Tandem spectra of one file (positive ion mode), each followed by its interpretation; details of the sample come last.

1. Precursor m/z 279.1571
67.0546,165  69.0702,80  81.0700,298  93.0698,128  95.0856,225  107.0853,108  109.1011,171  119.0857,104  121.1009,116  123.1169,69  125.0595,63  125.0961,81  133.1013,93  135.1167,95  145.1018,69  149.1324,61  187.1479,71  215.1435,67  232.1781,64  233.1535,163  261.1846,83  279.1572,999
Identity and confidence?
Tentative composition C14H24NaO4+. Estimated probability 0.59. It comes off at 4.3 min.

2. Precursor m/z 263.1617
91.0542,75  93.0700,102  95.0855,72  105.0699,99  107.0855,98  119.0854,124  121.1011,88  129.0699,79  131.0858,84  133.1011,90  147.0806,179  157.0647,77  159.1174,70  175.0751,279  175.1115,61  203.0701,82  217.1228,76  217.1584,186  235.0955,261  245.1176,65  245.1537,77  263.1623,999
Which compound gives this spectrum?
Fragments with one fitting formula: 121.1011 C9H13+, 107.0855 C8H11+, 95.0855 C7H11+, 93.0700 C7H9+. No formula scored well. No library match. It comes off at 4.3 min.

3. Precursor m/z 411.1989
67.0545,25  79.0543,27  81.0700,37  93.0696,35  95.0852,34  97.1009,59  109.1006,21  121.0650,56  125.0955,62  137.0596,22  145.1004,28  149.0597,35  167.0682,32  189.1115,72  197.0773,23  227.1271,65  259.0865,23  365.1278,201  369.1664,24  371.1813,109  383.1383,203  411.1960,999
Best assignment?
Fragments with one fitting formula: 121.0650 C8H9O+, 97.1009 C7H13+, 95.0852 C7H11+, 93.0696 C7H9+, 81.0700 C6H9+. No formula scored well. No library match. It comes off at 4.3 min.

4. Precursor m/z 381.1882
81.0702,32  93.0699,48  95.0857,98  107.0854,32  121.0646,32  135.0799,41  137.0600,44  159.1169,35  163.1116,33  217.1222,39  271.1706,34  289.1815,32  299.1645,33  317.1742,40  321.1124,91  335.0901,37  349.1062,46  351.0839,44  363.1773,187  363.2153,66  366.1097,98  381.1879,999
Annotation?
Mass differences fit H2O to 363.1773. Tentative composition C18H30NaO7+. Estimated probability 0.68. It comes off at 4.3 min.

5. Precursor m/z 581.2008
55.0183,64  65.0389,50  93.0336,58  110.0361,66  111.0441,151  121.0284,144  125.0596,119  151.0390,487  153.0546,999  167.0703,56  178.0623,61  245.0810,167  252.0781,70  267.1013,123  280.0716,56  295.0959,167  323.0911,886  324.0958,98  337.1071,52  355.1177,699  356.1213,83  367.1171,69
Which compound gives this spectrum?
Tentative composition C31H33O11+. Estimated probability 0.79. It comes off at 4.3 min.

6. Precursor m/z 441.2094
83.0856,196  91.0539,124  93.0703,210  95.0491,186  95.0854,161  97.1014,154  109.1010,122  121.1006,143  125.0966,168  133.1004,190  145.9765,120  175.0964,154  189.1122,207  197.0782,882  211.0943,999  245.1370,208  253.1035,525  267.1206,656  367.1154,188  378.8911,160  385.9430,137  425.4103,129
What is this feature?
Fragments with one fitting formula: 125.0966 C8H13O+, 95.0854 C7H11+, 95.0491 C6H7O+, 93.0703 C7H9+, 83.0856 C6H11+. No formula scored well. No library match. It comes off at 4.3 min.

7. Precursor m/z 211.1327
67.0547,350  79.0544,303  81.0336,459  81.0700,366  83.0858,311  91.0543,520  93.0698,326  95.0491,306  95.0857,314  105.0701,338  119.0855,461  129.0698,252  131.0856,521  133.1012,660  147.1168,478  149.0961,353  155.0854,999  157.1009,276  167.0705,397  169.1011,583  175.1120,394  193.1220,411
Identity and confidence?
Mass differences fit H2O to 193.1220, 2 H2O to 175.1120, 3 H2O to 157.1009, CH2O2 + H2O to 147.1168. Likely formula C12H18O3 ([M+H]+, ion C12H19O3+). Estimated probability 0.85. It comes off at 4.4 min.
Chance of each structure for C12H18O3 [M+H]+: 27% Jasmonic acid, CCC=CCC1C(=O)CCC1CC(=O)O; 3% 2-furan-octanoic acid, O=C(O)CCCCCCCc1ccco1; 70% none of these

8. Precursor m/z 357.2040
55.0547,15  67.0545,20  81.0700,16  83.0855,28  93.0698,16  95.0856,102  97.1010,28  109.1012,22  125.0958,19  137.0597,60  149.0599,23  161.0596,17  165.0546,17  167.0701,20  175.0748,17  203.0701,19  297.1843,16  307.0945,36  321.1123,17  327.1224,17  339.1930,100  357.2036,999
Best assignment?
Mass differences fit H2O to 339.1930, C2H4O2 to 297.1843. Likely formula C20H30O4 ([M+Na]+, ion C20H30NaO4+). This scan alone may not settle the call. Estimated probability 0.73. It comes off at 4.4 min.

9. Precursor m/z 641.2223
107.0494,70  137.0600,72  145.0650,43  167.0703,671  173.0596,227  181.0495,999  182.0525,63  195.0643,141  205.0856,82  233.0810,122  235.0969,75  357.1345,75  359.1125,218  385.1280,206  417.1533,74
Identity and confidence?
Likely formula C33H36O13 ([M+H]+, ion C33H37O13+). Estimated probability 0.76. It comes off at 4.4 min.

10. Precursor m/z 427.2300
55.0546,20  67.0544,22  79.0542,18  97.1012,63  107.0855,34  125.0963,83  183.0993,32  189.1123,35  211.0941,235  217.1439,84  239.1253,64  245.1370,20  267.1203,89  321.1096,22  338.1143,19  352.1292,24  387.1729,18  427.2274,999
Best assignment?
Fragments with one fitting formula: 125.0963 C8H13O+, 107.0855 C8H11+, 97.1012 C7H13+, 67.0544 C5H7+, 55.0546 C4H7+. Candidate ion formulas, none certain: C20H36NaO8+ (79% of fragment height). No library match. It comes off at 4.4 min.

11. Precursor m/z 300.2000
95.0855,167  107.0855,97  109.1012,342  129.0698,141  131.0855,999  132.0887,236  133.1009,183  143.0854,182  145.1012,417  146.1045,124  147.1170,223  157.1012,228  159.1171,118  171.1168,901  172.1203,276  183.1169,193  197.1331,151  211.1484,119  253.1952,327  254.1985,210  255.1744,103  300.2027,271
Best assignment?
Fragments with one fitting formula: 109.1012 C8H13+, 107.0855 C8H11+, 95.0855 C7H11+. No formula scored well. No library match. It comes off at 4.4 min.

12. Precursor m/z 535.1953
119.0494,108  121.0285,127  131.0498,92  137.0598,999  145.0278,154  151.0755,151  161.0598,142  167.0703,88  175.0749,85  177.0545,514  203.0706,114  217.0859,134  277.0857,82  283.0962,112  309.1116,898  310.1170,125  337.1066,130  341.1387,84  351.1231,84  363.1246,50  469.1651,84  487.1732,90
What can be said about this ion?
Likely formula C30H30O9 ([M+H]+, ion C30H31O9+). Estimated probability 0.81. It comes off at 4.4 min.
Chance of each structure for C30H30O9 [M+H]+: 17% COC(=O)C=Cc1ccc(OC(CO)C(Oc2ccc(C=CC(=O)OC)cc2)c2ccc(O)c(OC)c2)cc1; 83% none of these

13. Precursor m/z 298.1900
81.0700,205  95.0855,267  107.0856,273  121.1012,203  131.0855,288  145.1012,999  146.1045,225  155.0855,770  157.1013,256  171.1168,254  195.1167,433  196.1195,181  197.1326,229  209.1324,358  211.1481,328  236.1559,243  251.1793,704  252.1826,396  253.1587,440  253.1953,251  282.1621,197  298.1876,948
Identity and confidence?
Fragments with one fitting formula: 155.0855 C12H11+, 145.1012 C11H13+, 131.0855 C10H11+, 107.0856 C8H11+, 95.0855 C7H11+. No formula scored well. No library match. It comes off at 4.4 min.

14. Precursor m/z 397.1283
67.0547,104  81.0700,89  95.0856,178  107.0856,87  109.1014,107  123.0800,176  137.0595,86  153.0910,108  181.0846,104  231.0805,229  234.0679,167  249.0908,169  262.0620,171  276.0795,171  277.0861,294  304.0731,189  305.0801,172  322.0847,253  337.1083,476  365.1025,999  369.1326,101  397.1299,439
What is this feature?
Mass differences fit CH4O to 365.1025, C2H4O2 to 337.1083. Tentative composition C22H21O7+. Another ion of the same compound would help confirm this. Estimated probability 0.69. It comes off at 4.4 min.

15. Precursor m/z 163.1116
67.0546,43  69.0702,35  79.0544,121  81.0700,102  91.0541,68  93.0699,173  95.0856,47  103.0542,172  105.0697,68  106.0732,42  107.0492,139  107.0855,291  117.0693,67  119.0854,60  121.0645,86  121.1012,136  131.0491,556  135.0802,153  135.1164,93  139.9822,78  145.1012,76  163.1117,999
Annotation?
Mass differences fit CO to 135.1164, C2H4 to 135.0802, C2H2O to 121.1012, C4H8 to 107.0492. Composition C11H15O+; not identified further. Estimated probability 1.00. It comes off at 4.4 min.

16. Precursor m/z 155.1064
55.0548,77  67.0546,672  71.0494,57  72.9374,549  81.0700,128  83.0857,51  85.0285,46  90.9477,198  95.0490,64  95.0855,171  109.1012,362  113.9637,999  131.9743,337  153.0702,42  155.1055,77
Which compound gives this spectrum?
Mass differences fit CH2O2 to 109.1012, C2H4O2 to 95.0855. Likely formula C9H14O2 ([M+H]+, ion C9H15O2+). Much of the strong signal is not assigned to this ion. It comes off at 4.5 min.

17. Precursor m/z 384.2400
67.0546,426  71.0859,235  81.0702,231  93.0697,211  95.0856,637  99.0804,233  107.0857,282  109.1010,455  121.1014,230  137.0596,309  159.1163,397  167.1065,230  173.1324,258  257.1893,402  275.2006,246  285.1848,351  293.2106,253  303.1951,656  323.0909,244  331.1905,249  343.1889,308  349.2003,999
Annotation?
Fragments with one fitting formula: 159.1163 C12H15+, 109.1010 C8H13+, 107.0857 C8H11+, 95.0856 C7H11+, 67.0546 C5H7+. No formula scored well. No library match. It comes off at 4.5 min.

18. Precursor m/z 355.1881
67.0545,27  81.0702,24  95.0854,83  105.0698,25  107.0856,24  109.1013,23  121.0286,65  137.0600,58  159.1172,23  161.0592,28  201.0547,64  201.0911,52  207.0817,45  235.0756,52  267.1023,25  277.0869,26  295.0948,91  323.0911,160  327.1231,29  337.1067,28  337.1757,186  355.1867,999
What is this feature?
Tentative composition C20H28NaO4+. This scan alone may not settle the call. It comes off at 4.5 min.

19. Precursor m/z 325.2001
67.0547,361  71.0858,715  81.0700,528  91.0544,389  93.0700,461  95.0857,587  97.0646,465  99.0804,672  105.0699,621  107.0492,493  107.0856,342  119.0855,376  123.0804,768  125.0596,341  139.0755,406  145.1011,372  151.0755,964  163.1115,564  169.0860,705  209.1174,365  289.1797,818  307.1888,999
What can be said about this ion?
Mass differences fit H2O to 307.1888, 2 H2O to 289.1797. Composition C18H29O5+; not identified further. Estimated probability 1.00. It comes off at 4.5 min.

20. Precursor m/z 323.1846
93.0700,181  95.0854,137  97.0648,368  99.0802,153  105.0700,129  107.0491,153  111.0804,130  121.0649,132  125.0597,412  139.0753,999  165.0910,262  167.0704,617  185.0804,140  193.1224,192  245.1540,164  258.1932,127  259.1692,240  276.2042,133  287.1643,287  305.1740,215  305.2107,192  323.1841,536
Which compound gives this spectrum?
Mass differences fit H2O to 305.1740, 2 H2O to 287.1643, CH2O2 + H2O to 259.1692. Tentative composition C18H27O5+. This scan alone may not settle the call. Estimated probability 0.88. It comes off at 4.5 min.

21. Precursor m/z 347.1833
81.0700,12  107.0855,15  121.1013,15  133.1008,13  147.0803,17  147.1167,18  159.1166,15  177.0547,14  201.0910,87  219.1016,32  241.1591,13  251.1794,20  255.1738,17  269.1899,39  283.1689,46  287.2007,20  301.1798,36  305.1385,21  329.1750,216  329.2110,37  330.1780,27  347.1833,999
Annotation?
Mass differences fit CH2O2 + H2O to 283.1689. Likely formula C20H26O5 ([M+H]+, ion C20H27O5+). Likely class: Prenol lipids. Estimated probability 0.90. It comes off at 4.5 min.

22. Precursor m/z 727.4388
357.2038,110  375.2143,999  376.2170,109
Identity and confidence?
Tentative composition C40H64NaO10+. Estimated probability 0.77. It comes off at 4.5 min.

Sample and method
Mass spectrometer: Q Exactive
Preparation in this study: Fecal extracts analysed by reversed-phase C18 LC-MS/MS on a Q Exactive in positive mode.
This injection: run type: medium control
Dataset: ONR Primary - Rat - fecal
Tags: ONR, Stool, metabolomics, sleep, GNPS
Repository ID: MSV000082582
